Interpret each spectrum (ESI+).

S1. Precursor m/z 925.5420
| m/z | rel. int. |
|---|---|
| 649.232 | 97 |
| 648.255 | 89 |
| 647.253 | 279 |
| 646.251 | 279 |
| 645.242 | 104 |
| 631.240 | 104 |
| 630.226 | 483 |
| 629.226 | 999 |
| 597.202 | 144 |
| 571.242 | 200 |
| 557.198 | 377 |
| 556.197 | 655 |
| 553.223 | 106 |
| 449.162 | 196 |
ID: No confident formula. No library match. tR 390 s.

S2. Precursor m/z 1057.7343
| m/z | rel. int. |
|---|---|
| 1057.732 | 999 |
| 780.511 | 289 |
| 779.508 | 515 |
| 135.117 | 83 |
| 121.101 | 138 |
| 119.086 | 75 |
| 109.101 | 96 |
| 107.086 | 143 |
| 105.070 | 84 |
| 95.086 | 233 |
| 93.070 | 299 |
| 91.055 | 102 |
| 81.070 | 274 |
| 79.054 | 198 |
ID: Small ions: 135.117 C10H15+, 121.101 C9H13+, 119.086 C9H11+, 109.101 C8H13+, 107.086 C8H11+, 105.070 C8H9+, 95.086 C7H11+, 93.070 C7H9+, 91.055 C7H7+, 81.070 C6H9+, 79.054 C6H7+. No confident formula. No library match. tR 390 s.

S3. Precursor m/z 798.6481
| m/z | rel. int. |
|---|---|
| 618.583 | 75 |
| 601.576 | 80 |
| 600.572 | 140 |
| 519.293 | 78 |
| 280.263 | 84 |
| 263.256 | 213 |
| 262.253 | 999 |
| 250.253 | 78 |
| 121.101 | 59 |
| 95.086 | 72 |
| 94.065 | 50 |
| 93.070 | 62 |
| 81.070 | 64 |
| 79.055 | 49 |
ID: Tentatively the lipid HexCer 40:2;O3 (C46H87NO9, [M+H]+). tR 391 s.
Assigned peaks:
  79.055 C6H7+
  81.070 C6H9+
  93.070 C7H9+
  94.065 C6H8N+
  95.086 C7H11+
  121.101 C9H13+
  250.253 C17H32N+
  262.253 C18H32N+
  280.263 C18H34NO+
  600.572 C40H74NO2+
  601.576 C37H77O5+
  618.583 C40H76NO3+

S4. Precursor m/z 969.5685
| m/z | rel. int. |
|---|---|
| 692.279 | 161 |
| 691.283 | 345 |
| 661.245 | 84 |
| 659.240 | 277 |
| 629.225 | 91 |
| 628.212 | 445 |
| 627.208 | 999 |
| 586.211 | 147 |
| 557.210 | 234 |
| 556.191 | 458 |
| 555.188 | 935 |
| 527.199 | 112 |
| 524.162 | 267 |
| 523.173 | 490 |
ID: Ion formula probably C57H78N4NaO8+. Another ion of the same compound would help confirm this. tR 391 s.
Assigned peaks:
  557.210 C35H29N2O5+
  586.211 C34H31N2NaO6+•
  627.208 C36H32N2NaO7+
  629.225 C36H34N2NaO7+
  659.240 C37H36N2NaO8+
  691.283 C38H42N3NaO8+•
  692.279 C37H41N4NaO8+•

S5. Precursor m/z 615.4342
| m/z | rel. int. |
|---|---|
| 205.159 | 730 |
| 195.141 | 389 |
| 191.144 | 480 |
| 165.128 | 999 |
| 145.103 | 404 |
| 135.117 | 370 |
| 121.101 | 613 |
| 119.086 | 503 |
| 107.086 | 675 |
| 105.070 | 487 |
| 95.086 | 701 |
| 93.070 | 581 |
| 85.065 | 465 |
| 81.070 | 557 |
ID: Small ions: 135.117 C10H15+, 121.101 C9H13+, 119.086 C9H11+, 107.086 C8H11+, 105.070 C8H9+, 95.086 C7H11+, 93.070 C7H9+, 81.070 C6H9+. No confident formula. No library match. tR 392 s.

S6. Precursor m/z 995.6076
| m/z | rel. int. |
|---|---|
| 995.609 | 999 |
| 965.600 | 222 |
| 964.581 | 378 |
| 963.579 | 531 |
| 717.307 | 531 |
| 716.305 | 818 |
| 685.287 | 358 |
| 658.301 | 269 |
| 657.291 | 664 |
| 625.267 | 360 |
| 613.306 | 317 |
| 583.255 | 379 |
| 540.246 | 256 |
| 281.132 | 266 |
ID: Losses from the precursor: CH2O to 965.600, CH4O to 963.579. No confident formula. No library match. tR 392 s.

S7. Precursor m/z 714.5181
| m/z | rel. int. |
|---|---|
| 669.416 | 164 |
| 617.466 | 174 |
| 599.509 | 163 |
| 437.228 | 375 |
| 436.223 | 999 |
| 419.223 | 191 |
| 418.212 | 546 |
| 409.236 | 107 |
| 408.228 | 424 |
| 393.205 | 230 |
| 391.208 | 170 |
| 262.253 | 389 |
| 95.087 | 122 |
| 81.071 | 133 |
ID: Small ions: 95.087 C7H11+, 81.071 C6H9+. No confident formula. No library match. tR 393 s.

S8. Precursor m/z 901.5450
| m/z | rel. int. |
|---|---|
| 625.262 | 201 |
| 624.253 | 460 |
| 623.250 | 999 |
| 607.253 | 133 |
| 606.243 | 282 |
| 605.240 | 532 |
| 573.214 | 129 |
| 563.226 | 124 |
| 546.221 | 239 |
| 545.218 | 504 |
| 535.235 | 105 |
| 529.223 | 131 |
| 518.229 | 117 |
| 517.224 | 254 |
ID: Likely formula C55H72N4O7 ([M+H]+, ion C55H73N4O7+). tR 394 s.
Candidates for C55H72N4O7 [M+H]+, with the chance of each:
  25% C=Cc1c(C)c2cc3nc(c4c5[nH]c(cc6nc(cc1[nH]2)C(C=O)=C6CC)c(C)c5C(=O)C4(O)C(=O)OC)C(CCC(=O)OCC=C(C)CCCC(C)CCCC(C)CCCC(C)C)C3C
  75% other
Assigned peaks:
  535.235 C32H31N4O4+
  545.218 C33H29N4O4+
  563.226 C33H31N4O5+
  573.214 C34H29N4O5+
  605.240 C35H33N4O6+
  607.253 C35H35N4O6+
  623.250 C35H35N4O7+
  625.262 C35H37N4O7+

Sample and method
Organism or sample type: Zea mays with Bacillus subtilis
Mass spectrometer: Q-Exactive
Preparation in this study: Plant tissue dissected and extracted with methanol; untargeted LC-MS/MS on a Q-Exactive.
Extract: methanol
Material: corn plant tissue
Treatment: Bacillus subtilis inoculation
Project: Corn-Bacillus Interaction V
